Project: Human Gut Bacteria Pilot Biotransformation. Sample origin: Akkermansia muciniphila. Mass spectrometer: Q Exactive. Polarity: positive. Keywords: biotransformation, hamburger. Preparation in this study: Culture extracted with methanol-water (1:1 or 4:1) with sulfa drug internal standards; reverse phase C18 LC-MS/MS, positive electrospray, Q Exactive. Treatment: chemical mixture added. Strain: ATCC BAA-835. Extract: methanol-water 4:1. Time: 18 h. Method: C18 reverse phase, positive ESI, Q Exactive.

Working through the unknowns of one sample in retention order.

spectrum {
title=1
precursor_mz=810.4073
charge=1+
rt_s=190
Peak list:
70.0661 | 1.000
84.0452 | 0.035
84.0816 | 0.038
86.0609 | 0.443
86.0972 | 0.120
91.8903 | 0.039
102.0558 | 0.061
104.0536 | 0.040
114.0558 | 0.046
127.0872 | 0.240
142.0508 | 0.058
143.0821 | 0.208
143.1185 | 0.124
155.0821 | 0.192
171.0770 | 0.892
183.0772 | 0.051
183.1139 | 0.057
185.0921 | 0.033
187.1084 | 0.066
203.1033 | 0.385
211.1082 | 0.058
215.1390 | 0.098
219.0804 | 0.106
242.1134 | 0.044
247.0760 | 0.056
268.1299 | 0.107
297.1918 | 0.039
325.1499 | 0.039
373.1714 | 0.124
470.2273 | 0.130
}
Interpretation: Low-mass fragments fit 171.0770 C7H11N2O3+, 155.0821 C7H11N2O2+, 143.1185 C7H15N2O+, 143.0821 C6H11N2O2+, 142.0508 C6H8NO3+, 127.0872 C6H11N2O+, 102.0558 C4H8NO2+, 86.0972 C5H12N+, 86.0609 C4H8NO+.

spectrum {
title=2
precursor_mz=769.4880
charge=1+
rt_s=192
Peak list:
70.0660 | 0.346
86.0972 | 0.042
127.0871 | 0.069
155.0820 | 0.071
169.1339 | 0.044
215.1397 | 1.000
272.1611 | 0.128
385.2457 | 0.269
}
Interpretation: Tentative composition C36H65N8O10+. Estimated probability 0.77.
Peaks: 70.0660 = C4H8N+; 86.0972 = C5H12N+; 127.0871 = C6H11N2O+; 155.0820 = C7H11N2O2+; 169.1339 = C9H17N2O+; 215.1397 = C10H19N2O3+; 272.1611 = C12H22N3O4+
Chance of each structure for C18H32N4O5 [2M+H]+: CC(C)CC(N)C(=O)NCC(=O)N1CCCC1C(=O)NC(C(=O)O)C(C)C (in silico): 0.15; not listed: 0.85

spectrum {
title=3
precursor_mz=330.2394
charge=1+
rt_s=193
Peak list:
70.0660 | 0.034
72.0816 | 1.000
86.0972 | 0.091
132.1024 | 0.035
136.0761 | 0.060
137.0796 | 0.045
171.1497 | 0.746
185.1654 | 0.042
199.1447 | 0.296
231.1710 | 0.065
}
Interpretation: Likely formula C16H31N3O4 ([M+H]+, ion C16H32N3O4+). Estimated probability 0.99.
Peaks: 72.0816 = C4H10N+; 86.0972 = C5H12N+; 136.0761 = C8H10NO+; 171.1497 = C9H19N2O+; 185.1654 = C10H21N2O+; 199.1447 = C10H19N2O2+; 231.1710 = C11H23N2O3+ (loss of C5H9NO)
Chance of each structure for C16H31N3O4 [M+H]+: Val-Val-Leu, CC(C)CC(NC(=O)C(NC(=O)C(N)C(C)C)C(C)C)C(=O)O: 0.29; Val-Val-Ile, CCC(C)C(NC(=O)C(NC(=O)C(N)C(C)C)C(C)C)C(=O)O: 0.18; not listed: 0.53

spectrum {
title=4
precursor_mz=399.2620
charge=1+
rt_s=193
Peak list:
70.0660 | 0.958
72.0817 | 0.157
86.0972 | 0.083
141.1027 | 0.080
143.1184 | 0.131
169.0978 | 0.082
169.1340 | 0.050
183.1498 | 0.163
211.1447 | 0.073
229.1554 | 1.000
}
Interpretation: [M+H]+ of C19H34N4O5; a weak lead is CCC(C)C(NC(=O)C1CCCN1C(=O)C(NC(=O)C(C)N)C(C)C)C(=O)O or something close to it. Estimated probability 0.52.
Peaks: 70.0660 = C4H8N+; 72.0817 = C4H10N+; 86.0972 = C5H12N+; 141.1027 = C7H13N2O+; 143.1184 = C7H15N2O+; 169.0978 = C8H13N2O2+; 169.1340 = C9H17N2O+; 183.1498 = C10H19N2O+; 211.1447 = C11H19N2O2+; 229.1554 = C11H21N2O3+
Chance of each structure for C19H34N4O5 [M+H]+: CCC(C)C(NC(=O)C1CCCN1C(=O)C(NC(=O)C(C)N)C(C)C)C(=O)O: 0.36; CC(C)CC(NC(=O)C1CCCN1C(=O)C(NC(=O)C(C)N)C(C)C)C(=O)O (in silico): 0.03; not listed: 0.61

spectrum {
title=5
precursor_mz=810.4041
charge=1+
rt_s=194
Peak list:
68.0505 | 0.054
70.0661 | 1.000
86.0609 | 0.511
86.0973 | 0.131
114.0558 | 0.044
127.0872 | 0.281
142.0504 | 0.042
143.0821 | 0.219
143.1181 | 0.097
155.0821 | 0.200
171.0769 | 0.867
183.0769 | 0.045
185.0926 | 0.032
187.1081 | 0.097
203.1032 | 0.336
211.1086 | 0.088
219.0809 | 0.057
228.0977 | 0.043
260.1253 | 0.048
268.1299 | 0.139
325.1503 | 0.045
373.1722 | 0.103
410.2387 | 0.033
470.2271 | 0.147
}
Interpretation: Tentative composition C32H60N9O13S+. Another ion of the same compound would help confirm this. Estimated probability 0.61.
Peaks: 68.0505 = C4H6N+; 70.0661 = C4H8N+; 86.0609 = C4H8NO+; 86.0973 = C5H12N+; 114.0558 = C5H8NO2+; 127.0872 = C6H11N2O+; 142.0504 = C6H8NO3+; 143.0821 = C6H11N2O2+; 143.1181 = C7H15N2O+; 155.0821 = C7H11N2O2+; 171.0769 = C7H11N2O3+; 187.1081 = C8H15N2O3+; 203.1032 = C8H15N2O4+; 470.2271 = C20H32N5O8+

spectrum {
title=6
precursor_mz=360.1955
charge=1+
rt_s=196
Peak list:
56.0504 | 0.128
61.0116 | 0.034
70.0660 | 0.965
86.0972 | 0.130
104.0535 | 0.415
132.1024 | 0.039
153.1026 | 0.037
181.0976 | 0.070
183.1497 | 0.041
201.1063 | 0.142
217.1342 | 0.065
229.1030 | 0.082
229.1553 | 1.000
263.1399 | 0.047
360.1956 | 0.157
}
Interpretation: Likely formula C16H29N3O4S ([M+H]+, ion C16H30N3O4S+). Likely class: Carboxylic acids and derivatives. Estimated probability 0.90.
Peaks: 56.0504 = C3H6N+; 70.0660 = C4H8N+; 86.0972 = C5H12N+; 104.0535 = C4H10NS+; 181.0976 = C9H13N2O2+; 183.1497 = C10H19N2O+; 201.1063 = C9H17N2OS+; 217.1342 = C13H17N2O+; 229.1553 = C11H21N2O3+; 263.1399 = C14H19N2O3+ (loss of C2H11NOS); 360.1956 = precursor
Chance of each structure for C16H29N3O4S [M+H]+: Met-Pro-Leu, CSCCC(N)C(=O)N1CCCC1C(=O)NC(CC(C)C)C(=O)O: 0.20; Met-Pro-Ile, CCC(C)C(NC(=O)C1CCCN1C(=O)C(N)CCSC)C(=O)O: 0.17; not listed: 0.63

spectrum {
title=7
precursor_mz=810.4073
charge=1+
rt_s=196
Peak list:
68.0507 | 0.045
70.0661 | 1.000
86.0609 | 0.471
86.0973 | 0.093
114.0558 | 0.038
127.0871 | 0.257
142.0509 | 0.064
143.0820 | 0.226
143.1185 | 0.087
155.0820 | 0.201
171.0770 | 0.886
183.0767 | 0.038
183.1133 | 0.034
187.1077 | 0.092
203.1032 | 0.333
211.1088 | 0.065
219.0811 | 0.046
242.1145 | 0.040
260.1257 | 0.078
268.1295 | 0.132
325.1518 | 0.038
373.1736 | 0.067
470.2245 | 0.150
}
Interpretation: Low-mass fragments fit 171.0770 C7H11N2O3+, 155.0820 C7H11N2O2+, 143.1185 C7H15N2O+, 143.0820 C6H11N2O2+, 142.0509 C6H8NO3+, 127.0871 C6H11N2O+, 86.0973 C5H12N+, 86.0609 C4H8NO+.

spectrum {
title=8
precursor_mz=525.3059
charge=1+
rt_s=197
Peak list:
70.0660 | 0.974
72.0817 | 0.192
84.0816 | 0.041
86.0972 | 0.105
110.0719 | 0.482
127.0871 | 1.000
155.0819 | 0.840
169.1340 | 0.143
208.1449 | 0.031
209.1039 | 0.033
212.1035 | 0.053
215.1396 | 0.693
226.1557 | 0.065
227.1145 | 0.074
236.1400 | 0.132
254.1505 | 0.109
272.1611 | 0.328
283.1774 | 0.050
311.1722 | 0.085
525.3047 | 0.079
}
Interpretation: Tentative composition C24H41N6O7+. Estimated probability 0.72.
Peaks: 70.0660 = C4H8N+; 72.0817 = C4H10N+; 84.0816 = C5H10N+; 86.0972 = C5H12N+; 110.0719 = C5H8N3+; 127.0871 = C6H11N2O+; 155.0819 = C7H11N2O2+; 169.1340 = C9H17N2O+; 212.1035 = C9H14N3O3+; 215.1396 = C10H19N2O3+; 226.1557 = C11H20N3O2+; 227.1145 = C9H15N4O3+; 236.1400 = C12H18N3O2+; 254.1505 = C12H20N3O3+; 272.1611 = C12H22N3O4+; 283.1774 = C13H23N4O3+; 311.1722 = C14H23N4O4+; 525.3047 = precursor

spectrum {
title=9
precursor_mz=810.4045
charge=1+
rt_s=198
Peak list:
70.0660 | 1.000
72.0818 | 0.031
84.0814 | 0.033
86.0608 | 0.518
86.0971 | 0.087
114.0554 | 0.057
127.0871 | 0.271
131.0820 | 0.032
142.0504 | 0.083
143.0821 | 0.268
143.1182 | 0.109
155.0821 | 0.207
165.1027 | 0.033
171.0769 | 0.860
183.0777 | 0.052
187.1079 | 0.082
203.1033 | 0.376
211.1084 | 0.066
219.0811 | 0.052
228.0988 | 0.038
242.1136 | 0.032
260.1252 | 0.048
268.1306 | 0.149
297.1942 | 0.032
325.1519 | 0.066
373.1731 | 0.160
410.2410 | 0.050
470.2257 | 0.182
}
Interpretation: Tentative composition C32H60N9O13S+. Another ion of the same compound would help confirm this. Estimated probability 0.60.
Peaks: 70.0660 = C4H8N+; 86.0608 = C4H8NO+; 86.0971 = C5H12N+; 114.0554 = C5H8NO2+; 127.0871 = C6H11N2O+; 142.0504 = C6H8NO3+; 143.0821 = C6H11N2O2+; 143.1182 = C7H15N2O+; 155.0821 = C7H11N2O2+; 171.0769 = C7H11N2O3+; 187.1079 = C8H15N2O3+; 203.1033 = C8H15N2O4+; 325.1519 = C14H21N4O5+

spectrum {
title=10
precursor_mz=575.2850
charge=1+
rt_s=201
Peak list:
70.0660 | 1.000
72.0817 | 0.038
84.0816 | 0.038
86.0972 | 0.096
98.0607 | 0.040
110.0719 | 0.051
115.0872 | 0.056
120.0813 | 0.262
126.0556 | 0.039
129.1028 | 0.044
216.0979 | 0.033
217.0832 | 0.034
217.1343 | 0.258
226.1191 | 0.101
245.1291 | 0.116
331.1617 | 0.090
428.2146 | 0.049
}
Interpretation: Likely NC(=O)CCC(NC(=O)C1CCCN1C(=O)C1CCCN1C(=O)C(N)Cc1ccccc1)C(=O)NC(CO)C(=O)O or a close isomer (C27H38N6O8, [M+H]+). Likely class: Polypeptides. Estimated probability 0.73.
Peaks: 70.0660 = C4H8N+; 86.0972 = C5H12N+; 98.0607 = C5H8NO+; 110.0719 = C5H8N3+; 115.0872 = C5H11N2O+; 120.0813 = C8H10N+; 129.1028 = C6H13N2O+; 217.1343 = C13H17N2O+; 226.1191 = C10H16N3O3+; 245.1291 = C14H17N2O2+; 331.1617 = C13H23N4O6+; 428.2146 = C18H30N5O7+
Chance of each structure for C27H38N6O8 [M+H]+: NC(=O)CCC(NC(=O)C1CCCN1C(=O)C1CCCN1C(=O)C(N)Cc1ccccc1)C(=O)NC(CO)C(=O)O: 0.73; not listed: 0.27

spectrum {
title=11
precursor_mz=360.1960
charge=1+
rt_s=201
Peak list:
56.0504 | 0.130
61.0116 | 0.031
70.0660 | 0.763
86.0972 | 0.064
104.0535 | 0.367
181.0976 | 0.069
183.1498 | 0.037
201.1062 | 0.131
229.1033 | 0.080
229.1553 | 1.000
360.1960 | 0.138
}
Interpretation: Likely formula C16H29N3O4S ([M+H]+, ion C16H30N3O4S+). Likely class: Carboxylic acids and derivatives. Estimated probability 0.90.
Peaks: 56.0504 = C3H6N+; 70.0660 = C4H8N+; 86.0972 = C5H12N+; 104.0535 = C4H10NS+; 181.0976 = C9H13N2O2+; 201.1062 = C9H17N2OS+; 229.1553 = C11H21N2O3+; 360.1960 = precursor
Chance of each structure for C16H29N3O4S [M+H]+: Met-Pro-Leu, CSCCC(N)C(=O)N1CCCC1C(=O)NC(CC(C)C)C(=O)O: 0.20; Met-Pro-Ile, CCC(C)C(NC(=O)C1CCCN1C(=O)C(N)CCSC)C(=O)O: 0.17; not listed: 0.63

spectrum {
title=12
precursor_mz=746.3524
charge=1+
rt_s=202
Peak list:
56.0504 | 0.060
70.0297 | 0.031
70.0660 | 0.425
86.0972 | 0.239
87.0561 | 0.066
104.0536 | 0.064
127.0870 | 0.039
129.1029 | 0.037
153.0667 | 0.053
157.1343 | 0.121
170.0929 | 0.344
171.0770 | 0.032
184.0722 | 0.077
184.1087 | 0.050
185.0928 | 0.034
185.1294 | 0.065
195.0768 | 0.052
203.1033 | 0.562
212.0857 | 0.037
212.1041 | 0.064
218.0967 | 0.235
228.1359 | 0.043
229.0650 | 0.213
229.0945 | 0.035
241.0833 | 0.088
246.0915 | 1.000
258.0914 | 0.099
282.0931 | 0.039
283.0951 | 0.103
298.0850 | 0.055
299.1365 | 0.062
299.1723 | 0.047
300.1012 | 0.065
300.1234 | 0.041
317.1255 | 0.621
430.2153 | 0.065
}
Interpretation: Likely formula C30H51N9O11S ([M+H]+, ion C30H52N9O11S+). Estimated probability 0.81.
Peaks: 56.0504 = C3H6N+; 70.0660 = C4H8N+; 86.0972 = C5H12N+; 87.0561 = C3H7N2O+; 104.0536 = C4H10NS+; 153.0667 = C7H9N2O2+; 157.1343 = C8H17N2O+; 170.0929 = C7H12N3O2+; 184.0722 = C7H10N3O3+; 185.1294 = C9H17N2O2+; 195.0768 = C9H11N2O3+; 203.1033 = C8H15N2O4+; 299.1723 = C13H23N4O4+
Chance of each structure for C30H51N9O11S [M+H]+: CSCCC(NC(=O)C(N)CC(N)=O)C(=O)NC(C)C(=O)NC(CC(C)C)C(=O)NC(CC(N)=O)C(=O)N1CCCC1C(=O)NC(CO)C(=O)O (in silico): 0.13; not listed: 0.87

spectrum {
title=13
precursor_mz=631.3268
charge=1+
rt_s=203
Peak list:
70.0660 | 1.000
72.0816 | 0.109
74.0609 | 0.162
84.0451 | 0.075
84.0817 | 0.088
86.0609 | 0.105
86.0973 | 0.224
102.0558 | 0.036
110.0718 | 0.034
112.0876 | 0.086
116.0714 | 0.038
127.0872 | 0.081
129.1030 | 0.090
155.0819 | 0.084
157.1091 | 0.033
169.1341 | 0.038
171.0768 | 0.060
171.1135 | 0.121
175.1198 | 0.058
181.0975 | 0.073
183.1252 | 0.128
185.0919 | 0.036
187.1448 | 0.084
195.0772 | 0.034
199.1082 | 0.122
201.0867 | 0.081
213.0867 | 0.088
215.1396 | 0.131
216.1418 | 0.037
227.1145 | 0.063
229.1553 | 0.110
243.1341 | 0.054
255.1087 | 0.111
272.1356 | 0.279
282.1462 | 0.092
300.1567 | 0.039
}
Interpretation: Composition C26H47N8O8S+; not identified further. This scan alone may not settle the call. Estimated probability 0.92.
Peaks: 70.0660 = C4H8N+; 72.0816 = C4H10N+; 74.0609 = C3H8NO+; 84.0451 = C4H6NO+; 84.0817 = C5H10N+; 86.0609 = C4H8NO+; 86.0973 = C5H12N+; 112.0876 = C5H10N3+; 127.0872 = C6H11N2O+; 129.1030 = C6H13N2O+; 155.0819 = C7H11N2O2+; 171.0768 = C7H11N2O3+; 171.1135 = C8H15N2O2+; 175.1198 = C6H15N4O2+; 183.1252 = C8H15N4O+; 187.1448 = C9H19N2O2+; 215.1396 = C10H19N2O3+; 227.1145 = C9H15N4O3+; 229.1553 = C11H21N2O3+; 243.1341 = C11H19N2O4+; 255.1087 = C9H19O8+

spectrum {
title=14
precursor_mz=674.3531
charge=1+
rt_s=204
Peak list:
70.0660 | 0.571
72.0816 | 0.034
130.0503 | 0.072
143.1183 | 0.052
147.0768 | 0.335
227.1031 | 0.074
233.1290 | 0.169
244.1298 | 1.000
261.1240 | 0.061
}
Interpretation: [M+H]+ of C32H47N7O9; a weak lead is CC(N)C(=O)NC(C(=O)N1CCCC1C(=O)NC(Cc1ccc(O)cc1)C(=O)N1CCCC1C(=O)NC(CCC(N)=O)C(=O)O)C(C)C or something close to it. Likely class: Carboxylic acids and derivatives. Estimated probability 0.56.
Peaks: 70.0660 = C4H8N+; 130.0503 = C5H8NO3+; 143.1183 = C7H15N2O+; 147.0768 = C5H11N2O3+; 227.1031 = C10H15N2O4+; 233.1290 = C13H17N2O2+; 244.1298 = C10H18N3O4+; 261.1240 = C14H17N2O3+
Chance of each structure for C32H47N7O9 [M+H]+: CC(N)C(=O)NC(C(=O)N1CCCC1C(=O)NC(Cc1ccc(O)cc1)C(=O)N1CCCC1C(=O)NC(CCC(N)=O)C(=O)O)C(C)C: 0.56; not listed: 0.44

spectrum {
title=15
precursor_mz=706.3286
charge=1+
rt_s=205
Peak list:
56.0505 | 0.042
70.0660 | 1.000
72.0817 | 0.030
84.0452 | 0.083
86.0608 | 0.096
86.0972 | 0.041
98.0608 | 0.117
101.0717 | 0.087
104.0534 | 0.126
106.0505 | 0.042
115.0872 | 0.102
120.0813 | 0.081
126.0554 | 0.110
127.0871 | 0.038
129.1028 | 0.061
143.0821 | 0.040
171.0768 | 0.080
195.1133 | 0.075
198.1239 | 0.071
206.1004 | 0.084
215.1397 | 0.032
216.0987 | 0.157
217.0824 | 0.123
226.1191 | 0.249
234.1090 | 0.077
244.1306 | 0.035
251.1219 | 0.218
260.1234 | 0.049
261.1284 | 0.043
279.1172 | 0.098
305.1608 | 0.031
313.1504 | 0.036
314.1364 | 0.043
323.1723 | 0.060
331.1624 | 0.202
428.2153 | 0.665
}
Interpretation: Low-mass fragments fit 171.0768 C7H11N2O3+, 129.1028 C6H13N2O+, 126.0554 C6H8NO2+, 120.0813 C8H10N+, 115.0872 C5H11N2O+, 101.0717 C4H9N2O+, 98.0608 C5H8NO+, 86.0608 C4H8NO+, 84.0452 C4H6NO+.
